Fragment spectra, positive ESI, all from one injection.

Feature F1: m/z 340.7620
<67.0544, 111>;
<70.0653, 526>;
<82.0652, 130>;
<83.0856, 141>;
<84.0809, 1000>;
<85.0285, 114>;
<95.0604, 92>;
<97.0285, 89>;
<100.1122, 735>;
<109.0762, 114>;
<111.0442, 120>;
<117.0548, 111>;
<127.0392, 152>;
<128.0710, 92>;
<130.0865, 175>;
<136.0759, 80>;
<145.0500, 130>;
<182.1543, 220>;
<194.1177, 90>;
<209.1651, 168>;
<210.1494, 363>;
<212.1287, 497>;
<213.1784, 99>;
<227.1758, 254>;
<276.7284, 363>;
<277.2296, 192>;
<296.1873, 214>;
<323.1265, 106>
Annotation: Low-mass fragments fit 136.0759 C8H10NO+, 130.0865 C6H12NO2+, 128.0710 C6H10NO2+, 127.0392 C6H7O3+, 117.0548 C5H9O3+, 111.0442 C6H7O2+, 109.0762 C6H9N2+, 100.1122 C6H14N+, 97.0285 C5H5O2+, 95.0604 C5H7N2+, 85.0285 C4H5O2+, 84.0809 C5H10N+, 83.0856 C6H11+, 82.0652 C5H8N+, 70.0653 C4H8N+, 67.0544 C5H7+. Commonly read as 84.0809 (lysine or pipecolate immonium), 70.0653 (proline immonium), though other structures fit. No confident formula. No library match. The spectrum may be mixed. Elutes at 702 s. CE 53.

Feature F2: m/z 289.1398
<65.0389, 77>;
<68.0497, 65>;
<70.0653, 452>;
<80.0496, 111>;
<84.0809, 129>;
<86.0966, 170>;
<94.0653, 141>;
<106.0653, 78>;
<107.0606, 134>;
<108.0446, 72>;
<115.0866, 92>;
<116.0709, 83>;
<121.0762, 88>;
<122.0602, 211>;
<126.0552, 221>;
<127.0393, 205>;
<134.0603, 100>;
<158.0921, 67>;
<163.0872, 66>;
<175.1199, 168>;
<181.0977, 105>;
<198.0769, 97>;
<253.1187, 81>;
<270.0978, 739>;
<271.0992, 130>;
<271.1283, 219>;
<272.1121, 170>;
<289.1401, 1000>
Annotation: Tentative composition C12H21N2O6+. Elutes at 705 s. CE 53.
Annotated peaks: 289.1401 precursor | 253.1187 C12H17N2O4+ | 198.0769 C9H12NO4+ | 181.0977 C9H13N2O2+ | 163.0872 C9H11N2O+ | 134.0603 C8H8NO+ | 127.0393 C6H7O3+ | 126.0552 C6H8NO2+ | 122.0602 C7H8NO+ | 121.0762 C7H9N2+ | 116.0709 C5H10NO2+ | 115.0866 C5H11N2O+ | 108.0446 C6H6NO+ | 107.0606 C6H7N2+ | 106.0653 C7H8N+ | 94.0653 C6H8N+ | 86.0966 C5H12N+ | 84.0809 C5H10N+ | 80.0496 C5H6N+ | 70.0653 C4H8N+ | 68.0497 C4H6N+ | 65.0389 C5H5+

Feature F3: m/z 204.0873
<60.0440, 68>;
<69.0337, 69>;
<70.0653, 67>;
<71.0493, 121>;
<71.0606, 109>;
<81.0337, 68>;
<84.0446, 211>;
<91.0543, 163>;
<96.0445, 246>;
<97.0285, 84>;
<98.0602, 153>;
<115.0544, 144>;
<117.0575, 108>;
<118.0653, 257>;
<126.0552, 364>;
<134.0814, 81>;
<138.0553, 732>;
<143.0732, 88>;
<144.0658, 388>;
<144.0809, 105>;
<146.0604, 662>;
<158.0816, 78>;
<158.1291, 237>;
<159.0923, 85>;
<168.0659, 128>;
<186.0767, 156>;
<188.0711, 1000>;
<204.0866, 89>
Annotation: Tentative composition C8H14NO5+. Elutes at 705 s. CE 53.
Annotated peaks: 204.0866 precursor | 186.0767 C8H12NO4+ | 168.0659 C8H10NO3+ | 158.0816 C7H12NO3+ | 144.0658 C6H10NO3+ | 138.0553 C7H8NO2+ | 134.0814 C5H12NO3+ | 126.0552 C6H8NO2+ | 98.0602 C5H8NO+ | 97.0285 C5H5O2+ | 96.0445 C5H6NO+ | 91.0543 C7H7+ | 84.0446 C4H6NO+ | 81.0337 C5H5O+ | 71.0493 C4H7O+ | 70.0653 C4H8N+ | 69.0337 C4H5O+ | 60.0440 C2H6NO+
Structure candidates for C8H15NO6 [M+H-H2O]+, most likely first: 0.10 N-acetylglucosamine, CC(=O)NC1C(O)OC(CO)C(O)C1O | 0.07 N-Acetyl-glucopyranosylamine, CC(=O)NC1OC(CO)C(O)C(O)C1O | 0.83 something else

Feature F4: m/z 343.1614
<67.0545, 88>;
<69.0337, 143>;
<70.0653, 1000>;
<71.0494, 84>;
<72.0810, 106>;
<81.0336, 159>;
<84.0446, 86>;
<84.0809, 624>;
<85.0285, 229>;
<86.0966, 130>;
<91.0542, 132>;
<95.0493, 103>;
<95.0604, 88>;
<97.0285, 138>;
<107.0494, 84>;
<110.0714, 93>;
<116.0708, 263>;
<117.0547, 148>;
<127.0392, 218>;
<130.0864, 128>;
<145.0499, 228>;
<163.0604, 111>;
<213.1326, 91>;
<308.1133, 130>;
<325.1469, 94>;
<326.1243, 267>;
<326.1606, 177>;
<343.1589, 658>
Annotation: Candidate ion formulas, none certain: C20H21F2N2O+, score 0.81; C14H23N4O6+, score 0.18. The first would be C20H20F2N2O as [M+H]+. If C20H21F2N2O+: fragment formulas: 107.0494 C7H7O+, 95.0604 C5H7N2+, 95.0493 C6H7O+, 91.0542 C7H7+, 86.0966 C5H12N+, 84.0809 C5H10N+, 84.0446 C4H6NO+, 81.0336 C5H5O+, 72.0810 C4H10N+, 71.0494 C4H7O+, 70.0653 C4H8N+, 69.0337 C4H5O+, 67.0545 C5H7+. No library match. The spectrum may be mixed. Elutes at 705 s. CE 53.

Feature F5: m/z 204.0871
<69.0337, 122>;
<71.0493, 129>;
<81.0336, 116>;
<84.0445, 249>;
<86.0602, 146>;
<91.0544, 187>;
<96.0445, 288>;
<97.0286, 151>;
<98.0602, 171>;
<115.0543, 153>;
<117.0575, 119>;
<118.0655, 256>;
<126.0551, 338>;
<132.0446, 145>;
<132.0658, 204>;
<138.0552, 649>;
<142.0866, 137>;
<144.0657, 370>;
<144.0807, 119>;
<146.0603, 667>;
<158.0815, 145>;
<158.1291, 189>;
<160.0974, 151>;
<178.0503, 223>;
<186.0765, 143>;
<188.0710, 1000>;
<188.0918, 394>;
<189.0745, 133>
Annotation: Composition C8H14NO5+; not identified further. Elutes at 708 s. CE 53.
Annotated peaks: 186.0765 C8H12NO4+ | 160.0974 C7H14NO3+ | 158.0815 C7H12NO3+ | 144.0657 C6H10NO3+ | 142.0866 C7H12NO2+ | 138.0552 C7H8NO2+ | 132.0658 C5H10NO3+ | 132.0446 C8H6NO+ | 126.0551 C6H8NO2+ | 98.0602 C5H8NO+ | 97.0286 C5H5O2+ | 96.0445 C5H6NO+ | 91.0544 C7H7+ | 86.0602 C4H8NO+ | 84.0445 C4H6NO+ | 81.0336 C5H5O+ | 71.0493 C4H7O+ | 69.0337 C4H5O+
Structure candidates, most likely first: 0.17 N-acetylglucosamine, CC(=O)NC1C(O)OC(CO)C(O)C1O as [M+H-H2O]+ | 0.08 CC(=O)NC1C2OCC(O2)C(O)C1O as [M+H]+ | 0.05 CC1=NC2C(O1)OC(CO)C(O)C2O as [M+H]+ | 0.05 N-Acetyl-D-Mannosamine, CC(=O)NC(C=O)C(O)C(O)C(O)CO as [M+H-H2O]+ | 0.04 CC(=O)NC1C(O)C(O)OC(CO)C1O as [M+H-H2O]+ | 0.61 something else

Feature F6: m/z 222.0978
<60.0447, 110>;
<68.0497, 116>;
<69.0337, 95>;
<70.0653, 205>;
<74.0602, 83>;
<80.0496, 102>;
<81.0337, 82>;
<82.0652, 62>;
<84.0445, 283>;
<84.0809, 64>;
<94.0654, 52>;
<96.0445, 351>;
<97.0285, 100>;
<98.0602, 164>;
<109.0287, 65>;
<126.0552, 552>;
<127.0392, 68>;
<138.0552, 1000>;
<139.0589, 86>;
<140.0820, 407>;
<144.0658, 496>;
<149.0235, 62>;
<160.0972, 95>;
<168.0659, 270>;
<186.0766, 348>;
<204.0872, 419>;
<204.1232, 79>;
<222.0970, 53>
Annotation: [M+H]+ of C8H15NO6; probably N-acetylglucosamine, CC(=O)NC1C(O)OC(CO)C(O)C1O or a near isomer. Likely class: Organooxygen compounds. Elutes at 708 s. CE 53.
Annotated peaks: 222.0970 precursor | 204.0872 C8H14NO5+ | 186.0766 C8H12NO4+ | 168.0659 C8H10NO3+ | 160.0972 C7H14NO3+ | 144.0658 C6H10NO3+ | 138.0552 C7H8NO2+ | 127.0392 C6H7O3+ | 126.0552 C6H8NO2+ | 109.0287 C6H5O2+ | 98.0602 C5H8NO+ | 97.0285 C5H5O2+ | 96.0445 C5H6NO+ | 94.0654 C6H8N+ | 84.0809 C5H10N+ | 84.0445 C4H6NO+ | 82.0652 C5H8N+ | 81.0337 C5H5O+ | 80.0496 C5H6N+ | 74.0602 C3H8NO+ | 70.0653 C4H8N+ | 69.0337 C4H5O+ | 68.0497 C4H6N+ | 60.0447 C2H6NO+

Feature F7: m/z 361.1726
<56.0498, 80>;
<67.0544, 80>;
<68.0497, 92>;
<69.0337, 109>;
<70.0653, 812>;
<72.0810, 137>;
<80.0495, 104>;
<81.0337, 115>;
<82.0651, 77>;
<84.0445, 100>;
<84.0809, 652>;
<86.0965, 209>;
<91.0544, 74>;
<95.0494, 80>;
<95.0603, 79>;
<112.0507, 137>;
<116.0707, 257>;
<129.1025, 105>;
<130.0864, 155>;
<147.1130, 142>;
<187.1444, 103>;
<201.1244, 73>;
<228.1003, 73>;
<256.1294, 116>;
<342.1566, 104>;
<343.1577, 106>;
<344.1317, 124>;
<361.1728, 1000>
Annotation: Tentative composition C14H25N4O7+. This spectrum alone may not be enough to confirm it. Elutes at 709 s. CE 53.
Annotated peaks: 361.1728 precursor | 256.1294 C11H18N3O4+ | 201.1244 C9H17N2O3+ | 187.1444 C9H19N2O2+ | 147.1130 C6H15N2O2+ | 130.0864 C6H12NO2+ | 129.1025 C6H13N2O+ | 116.0707 C5H10NO2+ | 112.0507 C4H6N3O+ | 95.0603 C5H7N2+ | 95.0494 C6H7O+ | 91.0544 C7H7+ | 86.0965 C5H12N+ | 84.0809 C5H10N+ | 84.0445 C4H6NO+ | 82.0651 C5H8N+ | 81.0337 C5H5O+ | 80.0495 C5H6N+ | 72.0810 C4H10N+ | 70.0653 C4H8N+ | 69.0337 C4H5O+ | 68.0497 C4H6N+ | 67.0544 C5H7+ | 56.0498 C3H6N+

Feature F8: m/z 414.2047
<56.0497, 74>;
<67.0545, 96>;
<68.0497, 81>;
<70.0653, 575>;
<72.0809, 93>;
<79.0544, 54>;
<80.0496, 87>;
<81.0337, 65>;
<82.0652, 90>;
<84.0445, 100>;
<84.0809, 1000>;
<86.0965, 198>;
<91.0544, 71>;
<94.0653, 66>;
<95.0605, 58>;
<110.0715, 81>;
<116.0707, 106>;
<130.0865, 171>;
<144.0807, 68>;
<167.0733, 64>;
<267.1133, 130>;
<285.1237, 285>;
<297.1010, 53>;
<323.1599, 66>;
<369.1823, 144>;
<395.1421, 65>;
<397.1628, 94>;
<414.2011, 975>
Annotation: Neutral losses: CH3NO to 369.1823. Low-mass fragments fit 144.0807 C10H10N+, 130.0865 C6H12NO2+, 116.0707 C5H10NO2+, 110.0715 C5H8N3+, 95.0605 C5H7N2+, 94.0653 C6H8N+, 91.0544 C7H7+, 86.0965 C5H12N+, 84.0809 C5H10N+, 84.0445 C4H6NO+, 82.0652 C5H8N+, 81.0337 C5H5O+, 80.0496 C5H6N+, 79.0544 C6H7+, 72.0809 C4H10N+, 70.0653 C4H8N+, 68.0497 C4H6N+, 67.0545 C5H7+, 56.0497 C3H6N+. Commonly read as 86.0965 (leucine or isoleucine immonium), 84.0809 (lysine or pipecolate immonium), 70.0653 (proline immonium), though other structures fit. No confident formula. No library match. Elutes at 709 s. CE 53.

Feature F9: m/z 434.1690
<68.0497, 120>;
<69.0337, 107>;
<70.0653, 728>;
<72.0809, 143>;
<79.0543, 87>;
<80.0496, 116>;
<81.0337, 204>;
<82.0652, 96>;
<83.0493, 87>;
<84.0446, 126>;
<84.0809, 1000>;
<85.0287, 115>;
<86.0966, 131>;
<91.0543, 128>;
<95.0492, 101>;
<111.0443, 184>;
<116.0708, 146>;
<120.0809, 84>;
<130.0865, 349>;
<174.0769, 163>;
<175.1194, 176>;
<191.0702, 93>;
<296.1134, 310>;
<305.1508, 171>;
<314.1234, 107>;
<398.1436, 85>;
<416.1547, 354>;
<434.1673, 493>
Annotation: Low-mass fragments fit 130.0865 C6H12NO2+, 120.0809 C8H10N+, 116.0708 C5H10NO2+, 111.0443 C6H7O2+, 95.0492 C6H7O+, 91.0543 C7H7+, 86.0966 C5H12N+, 85.0287 C4H5O2+, 84.0809 C5H10N+, 84.0446 C4H6NO+, 83.0493 C5H7O+, 82.0652 C5H8N+, 81.0337 C5H5O+, 80.0496 C5H6N+, 79.0543 C6H7+, 72.0809 C4H10N+, 70.0653 C4H8N+, 69.0337 C4H5O+, 68.0497 C4H6N+. Commonly read as 84.0809 (lysine or pipecolate immonium), 70.0653 (proline immonium), though other structures fit. No confident formula. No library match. Elutes at 709 s. CE 53.

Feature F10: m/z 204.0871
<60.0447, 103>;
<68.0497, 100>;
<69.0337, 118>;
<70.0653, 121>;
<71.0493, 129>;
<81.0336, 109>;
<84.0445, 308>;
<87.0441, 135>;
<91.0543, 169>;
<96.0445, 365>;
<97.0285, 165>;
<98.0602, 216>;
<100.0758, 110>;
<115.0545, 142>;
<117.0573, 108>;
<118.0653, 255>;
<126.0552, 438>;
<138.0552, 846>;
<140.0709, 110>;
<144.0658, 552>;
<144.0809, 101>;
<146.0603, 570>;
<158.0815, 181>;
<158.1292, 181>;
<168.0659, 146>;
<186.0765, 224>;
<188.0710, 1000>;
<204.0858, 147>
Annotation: Composition C8H14NO5+; not identified further. Elutes at 711 s. CE 53.
Annotated peaks: 204.0858 precursor | 186.0765 C8H12NO4+ | 168.0659 C8H10NO3+ | 158.0815 C7H12NO3+ | 144.0658 C6H10NO3+ | 140.0709 C7H10NO2+ | 138.0552 C7H8NO2+ | 126.0552 C6H8NO2+ | 100.0758 C5H10NO+ | 98.0602 C5H8NO+ | 97.0285 C5H5O2+ | 96.0445 C5H6NO+ | 91.0543 C7H7+ | 87.0441 C4H7O2+ | 84.0445 C4H6NO+ | 81.0336 C5H5O+ | 71.0493 C4H7O+ | 70.0653 C4H8N+ | 69.0337 C4H5O+ | 68.0497 C4H6N+ | 60.0447 C2H6NO+

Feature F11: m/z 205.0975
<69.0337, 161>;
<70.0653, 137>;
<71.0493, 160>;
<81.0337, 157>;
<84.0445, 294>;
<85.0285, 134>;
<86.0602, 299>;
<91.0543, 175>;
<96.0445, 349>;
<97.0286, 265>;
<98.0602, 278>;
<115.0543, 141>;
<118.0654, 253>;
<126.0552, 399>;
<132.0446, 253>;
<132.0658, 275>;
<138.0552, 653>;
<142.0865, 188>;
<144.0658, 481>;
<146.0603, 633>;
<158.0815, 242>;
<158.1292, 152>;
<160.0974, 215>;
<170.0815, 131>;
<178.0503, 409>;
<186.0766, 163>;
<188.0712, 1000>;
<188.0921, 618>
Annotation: Neutral losses: NH3 to 188.0712. Low-mass fragments fit 158.1292 C7H16N3O+, 138.0552 C7H8NO2+, 126.0552 C6H8NO2+, 118.0654 C8H8N+, 115.0543 C9H7+, 98.0602 C5H8NO+, 97.0286 C5H5O2+, 96.0445 C5H6NO+, 91.0543 C7H7+, 86.0602 C4H8NO+, 85.0285 C4H5O2+, 84.0445 C4H6NO+, 81.0337 C5H5O+, 71.0493 C4H7O+, 70.0653 C4H8N+, 69.0337 C4H5O+. Commonly read as 91.0543 (benzyl or tropylium), 84.0445 (glutamate or glutamine fragment), though other structures fit. No confident formula. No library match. The spectrum may be mixed. Elutes at 711 s. CE 53.

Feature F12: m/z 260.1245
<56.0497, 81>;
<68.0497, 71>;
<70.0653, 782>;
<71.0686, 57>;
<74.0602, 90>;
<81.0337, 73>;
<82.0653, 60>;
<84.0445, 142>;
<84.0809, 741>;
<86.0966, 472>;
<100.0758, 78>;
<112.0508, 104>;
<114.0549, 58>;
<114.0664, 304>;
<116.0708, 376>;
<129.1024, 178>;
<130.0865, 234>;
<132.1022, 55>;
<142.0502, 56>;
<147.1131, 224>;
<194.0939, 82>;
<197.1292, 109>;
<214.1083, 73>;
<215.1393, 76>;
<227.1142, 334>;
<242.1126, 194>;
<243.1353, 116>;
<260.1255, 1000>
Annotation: Tentative composition C10H18N3O5+. The spectrum may be mixed. Elutes at 711 s. CE 53.
Annotated peaks: 260.1255 precursor | 147.1131 C6H15N2O2+ | 142.0502 C6H8NO3+ | 132.1022 C6H14NO2+ | 130.0865 C6H12NO2+ | 129.1024 C6H13N2O+ | 116.0708 C5H10NO2+ | 114.0664 C4H8N3O+ | 114.0549 C5H8NO2+ | 112.0508 C4H6N3O+ | 100.0758 C5H10NO+ | 86.0966 C5H12N+ | 84.0809 C5H10N+ | 84.0445 C4H6NO+ | 82.0653 C5H8N+ | 81.0337 C5H5O+ | 74.0602 C3H8NO+ | 70.0653 C4H8N+ | 68.0497 C4H6N+ | 56.0497 C3H6N+

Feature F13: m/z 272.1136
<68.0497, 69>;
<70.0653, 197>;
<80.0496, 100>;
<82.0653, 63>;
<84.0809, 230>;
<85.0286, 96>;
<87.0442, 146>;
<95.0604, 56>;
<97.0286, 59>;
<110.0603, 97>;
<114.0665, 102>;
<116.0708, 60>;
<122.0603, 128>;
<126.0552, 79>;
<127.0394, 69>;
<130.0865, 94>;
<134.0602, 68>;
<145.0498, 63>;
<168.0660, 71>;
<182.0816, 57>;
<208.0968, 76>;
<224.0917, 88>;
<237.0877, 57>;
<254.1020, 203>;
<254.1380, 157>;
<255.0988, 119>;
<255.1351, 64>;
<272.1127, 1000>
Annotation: Tentative composition C12H18NO6+. This spectrum alone may not be enough to confirm it. Elutes at 711 s. CE 53.
Annotated peaks: 272.1127 precursor | 254.1020 C12H16NO5+ | 224.0917 C11H14NO4+ | 208.0968 C11H14NO3+ | 182.0816 C9H12NO3+ | 168.0660 C8H10NO3+ | 145.0498 C6H9O4+ | 134.0602 C8H8NO+ | 130.0865 C6H12NO2+ | 127.0394 C6H7O3+ | 126.0552 C6H8NO2+ | 122.0603 C7H8NO+ | 116.0708 C5H10NO2+ | 110.0603 C6H8NO+ | 97.0286 C5H5O2+ | 87.0442 C4H7O2+ | 85.0286 C4H5O2+ | 84.0809 C5H10N+ | 82.0653 C5H8N+ | 80.0496 C5H6N+ | 70.0653 C4H8N+ | 68.0497 C4H6N+

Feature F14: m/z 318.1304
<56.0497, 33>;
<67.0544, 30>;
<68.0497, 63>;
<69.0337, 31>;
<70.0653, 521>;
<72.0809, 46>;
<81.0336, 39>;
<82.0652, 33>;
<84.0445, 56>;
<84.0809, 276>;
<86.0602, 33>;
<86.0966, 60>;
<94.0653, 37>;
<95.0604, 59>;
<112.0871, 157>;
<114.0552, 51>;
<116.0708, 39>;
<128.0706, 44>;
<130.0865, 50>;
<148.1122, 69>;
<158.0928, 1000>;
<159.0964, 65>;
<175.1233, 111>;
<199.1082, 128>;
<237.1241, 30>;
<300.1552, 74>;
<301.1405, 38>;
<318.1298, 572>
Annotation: Candidate ion formulas, none certain: C12H20N3O7+, score 0.89. The first would be C12H19N3O7 as [M+H]+. If C12H20N3O7+: fragment formulas: 199.1082 C9H15N2O3+, 175.1233 C11H15N2+, 158.0928 C6H12N3O2+, 148.1122 C10H14N+, 130.0865 C6H12NO2+, 128.0706 C6H10NO2+, 114.0552 C5H8NO2+, 112.0871 C5H10N3+, 95.0604 C5H7N2+, 86.0966 C5H12N+, 84.0809 C5H10N+, 84.0445 C4H6NO+, 72.0809 C4H10N+, 70.0653 C4H8N+, 68.0497 C4H6N+. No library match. Elutes at 712 s. CE 53.

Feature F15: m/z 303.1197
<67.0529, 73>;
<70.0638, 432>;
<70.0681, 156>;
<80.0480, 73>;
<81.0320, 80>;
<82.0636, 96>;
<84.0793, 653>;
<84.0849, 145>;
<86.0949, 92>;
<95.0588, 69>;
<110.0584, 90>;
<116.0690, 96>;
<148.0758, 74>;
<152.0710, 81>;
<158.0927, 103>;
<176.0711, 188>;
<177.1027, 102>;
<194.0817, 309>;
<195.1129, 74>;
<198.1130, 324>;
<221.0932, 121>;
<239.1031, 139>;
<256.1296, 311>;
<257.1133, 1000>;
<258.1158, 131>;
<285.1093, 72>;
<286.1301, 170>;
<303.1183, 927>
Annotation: Neutral losses: CH2O2 to 257.1133, CH2O2 + H2O to 239.1031. Low-mass fragments fit 158.0927 C6H12N3O2+, 152.0710 C8H10NO2+. No confident formula. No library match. Elutes at 712 s. CE 53.

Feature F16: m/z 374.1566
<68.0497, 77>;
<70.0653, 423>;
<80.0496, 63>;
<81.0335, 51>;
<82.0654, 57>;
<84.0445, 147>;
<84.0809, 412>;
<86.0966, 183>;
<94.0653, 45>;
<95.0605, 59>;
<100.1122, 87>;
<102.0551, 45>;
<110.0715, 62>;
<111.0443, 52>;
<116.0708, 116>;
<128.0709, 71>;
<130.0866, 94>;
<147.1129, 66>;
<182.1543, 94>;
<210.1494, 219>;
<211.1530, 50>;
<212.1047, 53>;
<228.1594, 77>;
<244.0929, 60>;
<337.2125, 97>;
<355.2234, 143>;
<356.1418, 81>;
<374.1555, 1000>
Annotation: Tentative composition C15H24N3O8+. This spectrum alone may not be enough to confirm it. Elutes at 712 s. CE 53.
Annotated peaks: 374.1555 precursor | 244.0929 C9H14N3O5+ | 228.1594 C12H22NO3+ | 212.1047 C11H16O4+• | 210.1494 C12H20NO2+ | 182.1543 C11H20NO+ | 147.1129 C6H15N2O2+ | 130.0866 C6H12NO2+ | 128.0709 C6H10NO2+ | 116.0708 C5H10NO2+ | 111.0443 C6H7O2+ | 110.0715 C5H8N3+ | 102.0551 C4H8NO2+ | 100.1122 C6H14N+ | 95.0605 C5H7N2+ | 94.0653 C6H8N+ | 86.0966 C5H12N+ | 84.0809 C5H10N+ | 84.0445 C4H6NO+ | 82.0654 C5H8N+ | 81.0335 C5H5O+ | 80.0496 C5H6N+ | 70.0653 C4H8N+ | 68.0497 C4H6N+

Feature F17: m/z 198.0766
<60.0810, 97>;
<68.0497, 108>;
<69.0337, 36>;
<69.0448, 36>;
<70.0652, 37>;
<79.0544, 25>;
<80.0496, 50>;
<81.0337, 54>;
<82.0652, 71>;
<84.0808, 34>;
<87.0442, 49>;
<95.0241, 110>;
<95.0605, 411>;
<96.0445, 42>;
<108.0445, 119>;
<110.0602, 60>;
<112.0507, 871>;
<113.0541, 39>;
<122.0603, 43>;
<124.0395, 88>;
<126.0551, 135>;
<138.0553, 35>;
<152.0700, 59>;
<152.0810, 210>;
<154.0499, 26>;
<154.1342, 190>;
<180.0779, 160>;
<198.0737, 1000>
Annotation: Low-mass fragments fit 126.0551 C6H8NO2+, 124.0395 C6H6NO2+, 110.0602 C6H8NO+, 108.0445 C6H6NO+, 95.0605 C5H7N2+, 87.0442 C4H7O2+, 82.0652 C5H8N+, 81.0337 C5H5O+, 80.0496 C5H6N+, 68.0497 C4H6N+, 60.0810 C3H10N+. No confident formula. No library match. The spectrum may be mixed. Elutes at 714 s. CE 53.

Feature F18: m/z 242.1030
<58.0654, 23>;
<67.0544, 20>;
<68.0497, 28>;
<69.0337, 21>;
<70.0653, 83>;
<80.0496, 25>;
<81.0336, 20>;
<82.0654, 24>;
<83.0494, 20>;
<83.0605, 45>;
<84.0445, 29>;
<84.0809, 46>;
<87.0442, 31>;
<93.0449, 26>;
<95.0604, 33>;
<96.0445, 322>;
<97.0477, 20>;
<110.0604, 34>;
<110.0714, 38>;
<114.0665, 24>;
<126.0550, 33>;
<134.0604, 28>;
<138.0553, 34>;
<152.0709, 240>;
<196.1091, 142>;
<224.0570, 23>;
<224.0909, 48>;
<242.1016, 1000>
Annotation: Neutral losses: C5H8O4 to 110.0604, C6H10O4 to 96.0445. Candidate ion formulas, none certain: C11H16NO5+, score 0.86. The first would be C11H15NO5 as [M+H]+. If C11H16NO5+: main product ions: 152.0709 C8H10NO2+, 138.0553 C7H8NO2+, 134.0604 C8H8NO+, 126.0550 C6H8NO2+, 110.0604 C6H8NO+, 96.0445 C5H6NO+, 87.0442 C4H7O2+, 84.0809 C5H10N+, 84.0445 C4H6NO+, 83.0494 C5H7O+, 82.0654 C5H8N+, 81.0336 C5H5O+, 80.0496 C5H6N+, 70.0653 C4H8N+, 69.0337 C4H5O+, 68.0497 C4H6N+, 67.0544 C5H7+, 58.0654 C3H8N+. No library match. Elutes at 715 s. CE 53.

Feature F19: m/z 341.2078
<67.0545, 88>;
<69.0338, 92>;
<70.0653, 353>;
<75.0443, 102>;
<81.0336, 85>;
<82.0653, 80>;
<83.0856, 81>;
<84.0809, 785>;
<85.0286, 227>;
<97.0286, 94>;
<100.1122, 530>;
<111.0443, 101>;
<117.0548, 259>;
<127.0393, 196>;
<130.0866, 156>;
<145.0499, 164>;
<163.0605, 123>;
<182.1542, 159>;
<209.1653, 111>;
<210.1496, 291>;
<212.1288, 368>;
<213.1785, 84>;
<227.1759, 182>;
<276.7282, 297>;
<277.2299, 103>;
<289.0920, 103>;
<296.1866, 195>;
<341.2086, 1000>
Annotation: Candidate ion formulas, none certain: C17H29N2O5+, score 0.64. The first would be C17H28N2O5 as [M+H]+. If C17H29N2O5+: fragment formulas: 296.1866 C16H26NO4+, 227.1759 C12H23N2O2+, 212.1288 C11H18NO3+, 210.1496 C12H20NO2+, 209.1653 C12H21N2O+, 182.1542 C11H20NO+, 163.0605 C6H11O5+, 145.0499 C6H9O4+, 130.0866 C6H12NO2+, 127.0393 C6H7O3+, 117.0548 C5H9O3+, 111.0443 C6H7O2+, 100.1122 C6H14N+, 97.0286 C5H5O2+, 85.0286 C4H5O2+, 84.0809 C5H10N+, 83.0856 C6H11+, 82.0653 C5H8N+, 81.0336 C5H5O+, 75.0443 C3H7O2+, 70.0653 C4H8N+, 69.0338 C4H5O+, 67.0545 C5H7+. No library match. The spectrum may be mixed. Elutes at 716 s. CE 53.

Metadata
Organism listed for the study: Mus musculus
Acquired on: Thermo Q Exactive Orbitrap
Sample: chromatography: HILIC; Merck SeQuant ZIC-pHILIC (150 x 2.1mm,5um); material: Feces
Project: Human to mouse microbiota transfer model demonstrates disease-modifying effects of the short-chain fatty acid biotherapy modified microbiota
Accession: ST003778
